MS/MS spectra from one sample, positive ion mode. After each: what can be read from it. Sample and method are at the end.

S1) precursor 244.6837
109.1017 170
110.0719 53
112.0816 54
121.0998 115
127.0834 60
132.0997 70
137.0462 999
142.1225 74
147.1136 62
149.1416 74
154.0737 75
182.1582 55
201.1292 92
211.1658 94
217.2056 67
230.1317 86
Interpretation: No formula scored well. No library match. RT = 645 s

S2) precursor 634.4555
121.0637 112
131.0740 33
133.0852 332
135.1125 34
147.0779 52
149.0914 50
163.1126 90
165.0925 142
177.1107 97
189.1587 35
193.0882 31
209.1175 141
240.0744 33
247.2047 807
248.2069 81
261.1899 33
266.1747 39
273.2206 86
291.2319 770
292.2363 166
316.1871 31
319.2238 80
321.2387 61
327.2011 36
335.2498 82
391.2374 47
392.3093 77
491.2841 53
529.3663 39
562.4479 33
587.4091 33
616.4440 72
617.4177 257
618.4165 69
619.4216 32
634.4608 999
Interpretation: No formula scored well. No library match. RT = 691 s

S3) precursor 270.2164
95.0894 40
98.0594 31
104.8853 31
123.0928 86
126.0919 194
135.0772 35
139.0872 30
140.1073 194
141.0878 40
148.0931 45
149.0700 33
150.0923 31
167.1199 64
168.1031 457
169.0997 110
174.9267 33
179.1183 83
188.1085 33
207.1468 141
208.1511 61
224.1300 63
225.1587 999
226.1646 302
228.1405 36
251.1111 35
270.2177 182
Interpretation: Precursor loses C2H7N to 225.1587. C14H28N3O2+; most likely C14H27N3O2 as [M+H]+. No structure assigned. Estimated probability 0.85. RT = 731 s

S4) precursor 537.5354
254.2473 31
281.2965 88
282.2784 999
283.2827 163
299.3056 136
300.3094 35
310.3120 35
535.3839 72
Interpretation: [M+H]+ of C34H68N2O2; a weak lead is N-[2-(hexadecanoylamino)ethyl]hexadecanamide, CCCCCCCCCCCCCCCC(=O)NCCNC(=O)CCCCCCCCCCCCCCC or something close to it. Class: Fatty Acyls. Estimated probability 0.67. RT = 739 s.
Candidates for C34H68N2O2 [M+H]+, with the chance of each: N-[2-(hexadecanoylamino)ethyl]hexadecanamide, CCCCCCCCCCCCCCCC(=O)NCCNC(=O)CCCCCCCCCCCCCCC, p=67%; something else, p=33%

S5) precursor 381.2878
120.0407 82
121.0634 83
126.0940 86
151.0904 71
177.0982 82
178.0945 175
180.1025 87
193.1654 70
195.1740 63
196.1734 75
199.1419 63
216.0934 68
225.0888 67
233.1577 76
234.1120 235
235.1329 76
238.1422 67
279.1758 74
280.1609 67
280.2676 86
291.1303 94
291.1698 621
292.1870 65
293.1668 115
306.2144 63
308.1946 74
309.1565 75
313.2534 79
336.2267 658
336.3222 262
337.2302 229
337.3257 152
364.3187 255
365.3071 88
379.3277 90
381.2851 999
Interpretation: Precursor loses C2H7N to 336.2267. Ion formula probably C20H37N4O3+. A better scan would help confirm this. Some main peaks are unassigned, so the spectrum may be mixed. RT = 746 s

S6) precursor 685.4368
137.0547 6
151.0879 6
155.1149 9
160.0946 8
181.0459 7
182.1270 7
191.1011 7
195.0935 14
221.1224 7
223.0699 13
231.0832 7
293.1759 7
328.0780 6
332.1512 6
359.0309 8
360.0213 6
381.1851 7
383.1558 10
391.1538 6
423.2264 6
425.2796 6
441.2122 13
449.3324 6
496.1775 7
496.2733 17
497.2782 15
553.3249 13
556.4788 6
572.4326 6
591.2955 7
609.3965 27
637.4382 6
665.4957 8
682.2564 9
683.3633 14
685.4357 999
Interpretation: Ion formula probably C42H63NaO4P+. Another ion of the same compound would help confirm this. RT = 762 s

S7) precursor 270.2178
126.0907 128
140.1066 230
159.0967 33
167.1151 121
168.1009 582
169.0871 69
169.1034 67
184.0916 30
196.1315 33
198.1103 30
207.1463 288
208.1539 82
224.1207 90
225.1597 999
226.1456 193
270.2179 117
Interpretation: Precursor loses C2H7N to 225.1597. Ion formula probably C14H28N3O2+. A better scan would help confirm this. Estimated probability 0.85. RT = 766 s

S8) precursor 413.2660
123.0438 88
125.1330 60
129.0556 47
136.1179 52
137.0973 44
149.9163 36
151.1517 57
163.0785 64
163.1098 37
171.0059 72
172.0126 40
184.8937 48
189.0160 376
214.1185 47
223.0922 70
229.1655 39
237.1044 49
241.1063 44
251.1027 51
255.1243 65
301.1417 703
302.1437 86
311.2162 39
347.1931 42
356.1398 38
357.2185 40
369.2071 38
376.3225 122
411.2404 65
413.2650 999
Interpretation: [M+Na]+ of C24H38O4; a weak lead is Dioctyl Phthalate, CCCCCCCCOC(=O)c1ccccc1C(=O)OCCCCCCCC or something close to it. Estimated probability 0.56. RT = 774 s.
Candidates for C24H38O4 [M+Na]+, with the chance of each: Dioctyl Phthalate, CCCCCCCCOC(=O)c1ccccc1C(=O)OCCCCCCCC, p=35%; Diisooctyl phthalate, CC(C)CCCCCOC(=O)c1ccccc1C(=O)OCCCCCC(C)C, p=24%; CCCCCCC(C)OC(=O)c1ccccc1C(=O)OC(C)CCCCCC, p=5%; something else, p=36%

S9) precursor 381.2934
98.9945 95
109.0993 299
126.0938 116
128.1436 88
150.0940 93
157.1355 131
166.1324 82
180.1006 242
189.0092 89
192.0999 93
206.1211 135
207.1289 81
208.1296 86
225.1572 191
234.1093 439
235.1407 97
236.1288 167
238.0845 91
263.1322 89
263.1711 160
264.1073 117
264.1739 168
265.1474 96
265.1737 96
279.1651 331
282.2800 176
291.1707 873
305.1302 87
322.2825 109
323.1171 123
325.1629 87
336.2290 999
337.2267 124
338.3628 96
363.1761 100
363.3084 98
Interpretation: Small ions: 157.1355 C8H17N2O+, 128.1436 C8H18N+. No formula scored well. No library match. RT = 778 s

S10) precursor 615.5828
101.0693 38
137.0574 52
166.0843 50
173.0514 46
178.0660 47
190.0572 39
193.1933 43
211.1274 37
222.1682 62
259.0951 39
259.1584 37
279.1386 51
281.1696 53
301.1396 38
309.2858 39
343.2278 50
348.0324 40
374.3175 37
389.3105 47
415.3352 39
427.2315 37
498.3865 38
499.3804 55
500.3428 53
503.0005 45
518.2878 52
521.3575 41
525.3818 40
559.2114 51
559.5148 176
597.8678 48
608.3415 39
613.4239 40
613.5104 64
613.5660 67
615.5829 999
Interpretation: Precursor loses C4H8 to 559.5148. Ion formula probably C38H76N2NaO2+. Another ion of the same compound would help confirm this. RT = 790 s

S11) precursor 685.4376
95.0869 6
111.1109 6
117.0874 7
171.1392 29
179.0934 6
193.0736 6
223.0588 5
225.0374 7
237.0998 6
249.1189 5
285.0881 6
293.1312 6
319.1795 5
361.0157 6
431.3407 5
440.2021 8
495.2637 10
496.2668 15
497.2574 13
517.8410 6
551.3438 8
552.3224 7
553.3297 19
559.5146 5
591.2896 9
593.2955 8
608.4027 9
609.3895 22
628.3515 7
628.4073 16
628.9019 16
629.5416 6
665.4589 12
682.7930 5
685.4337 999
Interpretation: Ion formula probably C42H63NaO4P+. Another ion of the same compound would help confirm this. RT = 801 s

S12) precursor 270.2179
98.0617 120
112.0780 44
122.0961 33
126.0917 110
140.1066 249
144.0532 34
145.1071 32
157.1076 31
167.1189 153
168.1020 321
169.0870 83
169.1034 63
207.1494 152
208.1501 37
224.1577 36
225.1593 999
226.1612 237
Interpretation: Precursor loses C2H7N to 225.1593. C14H28N3O2+; most likely C14H27N3O2 as [M+H]+. No structure assigned. Estimated probability 0.87. RT = 803 s

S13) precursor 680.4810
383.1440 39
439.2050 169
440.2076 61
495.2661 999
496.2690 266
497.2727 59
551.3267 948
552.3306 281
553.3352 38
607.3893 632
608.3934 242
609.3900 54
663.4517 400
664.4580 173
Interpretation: Precursor loses NH3 to 663.4517. Ion formula probably C42H67NO4P+. Estimated probability 0.86. RT = 804 s

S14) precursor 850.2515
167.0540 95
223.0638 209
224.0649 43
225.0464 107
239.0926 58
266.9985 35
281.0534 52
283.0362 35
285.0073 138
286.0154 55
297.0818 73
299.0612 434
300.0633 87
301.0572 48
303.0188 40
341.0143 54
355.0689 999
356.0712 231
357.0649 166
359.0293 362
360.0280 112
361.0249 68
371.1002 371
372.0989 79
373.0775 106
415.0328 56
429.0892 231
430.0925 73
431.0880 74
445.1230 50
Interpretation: Likely siloxane background ion. Estimated probability 0.95. RT = 807 s

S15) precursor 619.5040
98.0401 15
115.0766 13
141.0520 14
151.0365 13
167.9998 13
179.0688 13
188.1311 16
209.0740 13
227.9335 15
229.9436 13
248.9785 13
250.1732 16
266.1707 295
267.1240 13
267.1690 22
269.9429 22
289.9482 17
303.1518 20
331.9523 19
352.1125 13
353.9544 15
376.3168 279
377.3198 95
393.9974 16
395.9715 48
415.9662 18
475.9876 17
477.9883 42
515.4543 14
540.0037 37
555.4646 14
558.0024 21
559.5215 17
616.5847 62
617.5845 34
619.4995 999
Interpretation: Ranked ion formulas (unconfirmed): C35H72O6P+, score 0.12. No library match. RT = 810 s

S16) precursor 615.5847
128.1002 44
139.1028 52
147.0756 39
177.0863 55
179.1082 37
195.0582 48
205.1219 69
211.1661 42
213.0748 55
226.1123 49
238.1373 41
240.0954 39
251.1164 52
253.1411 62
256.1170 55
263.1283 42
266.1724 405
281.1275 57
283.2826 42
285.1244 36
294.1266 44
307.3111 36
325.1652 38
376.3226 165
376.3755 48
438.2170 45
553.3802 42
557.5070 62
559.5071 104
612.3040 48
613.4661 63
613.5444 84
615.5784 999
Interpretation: Ion formula probably C38H76N2NaO2+. Another ion of the same compound would help confirm this. RT = 813 s

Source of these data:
Source given for the study: Colostethus panamansis
MS platform: maXis
Sample: extract: ethyl acetate; medium: R2A broth; setting: ventral skin
Dataset: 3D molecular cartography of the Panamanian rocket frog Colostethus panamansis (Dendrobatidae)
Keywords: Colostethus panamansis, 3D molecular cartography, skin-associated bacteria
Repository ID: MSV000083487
